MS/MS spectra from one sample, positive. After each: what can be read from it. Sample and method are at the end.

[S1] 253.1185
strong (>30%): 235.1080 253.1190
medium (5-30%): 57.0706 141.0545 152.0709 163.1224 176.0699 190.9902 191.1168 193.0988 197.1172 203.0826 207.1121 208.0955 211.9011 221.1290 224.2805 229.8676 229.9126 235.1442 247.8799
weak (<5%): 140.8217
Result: The ion is C12H17N2O4+. This scan alone may not settle the call. Eluted at 68 s.

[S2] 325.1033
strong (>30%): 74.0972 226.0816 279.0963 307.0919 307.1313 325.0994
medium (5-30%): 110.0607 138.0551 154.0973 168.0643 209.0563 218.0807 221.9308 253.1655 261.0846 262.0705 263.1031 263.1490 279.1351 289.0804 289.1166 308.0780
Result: Precursor loses NH3 to 308.0780. By mass alone: 138.0551 C7H8NO2+, 110.0607 C6H8NO+. Eluted at 69 s.

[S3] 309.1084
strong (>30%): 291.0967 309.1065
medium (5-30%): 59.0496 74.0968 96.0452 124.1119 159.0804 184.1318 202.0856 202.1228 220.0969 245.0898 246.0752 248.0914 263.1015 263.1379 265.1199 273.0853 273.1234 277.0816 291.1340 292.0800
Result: Precursor loses CO2 to 265.1199. By mass alone: 74.0968 C4H12N+, 59.0496 C3H7O+. Eluted at 69 s.

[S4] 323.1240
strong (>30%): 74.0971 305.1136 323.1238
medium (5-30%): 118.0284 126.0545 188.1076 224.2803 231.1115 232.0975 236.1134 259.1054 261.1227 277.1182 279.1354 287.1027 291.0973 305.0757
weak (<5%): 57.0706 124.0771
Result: Ion formula probably C15H19N2O6+. (p = 0.55). Eluted at 69 s.
Peak formulas, by exact mass: 57.0706 C4H9+ | 74.0971 C4H12N+ | 118.0284 C7H4NO+ | 124.0771 C7H10NO+ | 126.0545 C6H8NO2+ | 188.1076 C12H14NO+ | 232.0975 C13H14NO3+ (loss of C2H5NO3) | 259.1054 C11H17NO6+• | 279.1354 C14H19N2O4+ (loss of CO2) | 287.1027 C15H15N2O4+ (loss of 2 H2O) | 305.1136 C15H17N2O5+ (loss of H2O) | 323.1238 C15H19N2O6+ (precursor)

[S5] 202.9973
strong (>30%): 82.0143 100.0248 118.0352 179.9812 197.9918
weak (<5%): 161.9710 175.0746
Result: Probably not a sample metabolite as such: magnesium adduct ion, MgC4H7N2O4S+. (p = 0.50). Eluted at 69 s.

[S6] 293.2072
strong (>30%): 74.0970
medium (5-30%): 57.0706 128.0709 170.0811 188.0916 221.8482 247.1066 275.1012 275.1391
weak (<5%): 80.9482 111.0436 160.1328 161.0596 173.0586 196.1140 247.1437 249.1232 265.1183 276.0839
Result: Ion formula probably C13H29N2O5+. This ion alone may not settle the call. (p = 0.61). Eluted at 69 s.
Peak formulas, by exact mass: 57.0706 C4H9+ | 74.0970 C4H12N+ | 128.0709 C6H10NO2+

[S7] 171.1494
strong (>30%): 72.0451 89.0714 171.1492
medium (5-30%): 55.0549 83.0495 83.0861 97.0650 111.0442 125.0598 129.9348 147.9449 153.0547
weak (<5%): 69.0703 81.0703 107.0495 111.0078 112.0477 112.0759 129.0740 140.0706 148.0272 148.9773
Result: Likely formula C9H18N2O ([M+H]+, ion C9H19N2O+). (p = 0.87). Eluted at 70 s.
Peak formulas, by exact mass: 55.0549 C4H7+ | 72.0451 C3H6NO+ (loss of C6H13N) | 81.0703 C6H9+ (loss of C3H10N2O) | 83.0495 C5H7O+ (loss of C4H12N2) | 83.0861 C6H11+ (loss of C3H8N2O) | 89.0714 C3H9N2O+ (loss of C6H10) | 97.0650 C6H9O+ (loss of C3H10N2) | 171.1492 C9H19N2O+ (precursor)
Possible structures for C9H18N2O [M+H]+ (probability): 3-Cyclohexyl-1,1-dimethylurea, CN(C)C(=O)NC1CCCCC1 (0.14) | something else (0.86)

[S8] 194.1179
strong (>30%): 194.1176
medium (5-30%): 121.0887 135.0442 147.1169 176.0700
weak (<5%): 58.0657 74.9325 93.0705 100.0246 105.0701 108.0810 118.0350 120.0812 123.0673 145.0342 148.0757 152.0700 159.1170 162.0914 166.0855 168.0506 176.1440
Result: The ion is C11H16NO2+. Eluted at 71 s.

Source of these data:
Source given for the study: environmental samples
Instrument: Q Exactive
Setting: CTD cast seawater
Material: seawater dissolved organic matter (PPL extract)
Method: LC-MS/MS positive mode, Q Exactive
Title: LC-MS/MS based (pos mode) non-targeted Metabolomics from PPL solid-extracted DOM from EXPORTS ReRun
Keywords: dom, EXPORTS, Marine Metabolomics
Repository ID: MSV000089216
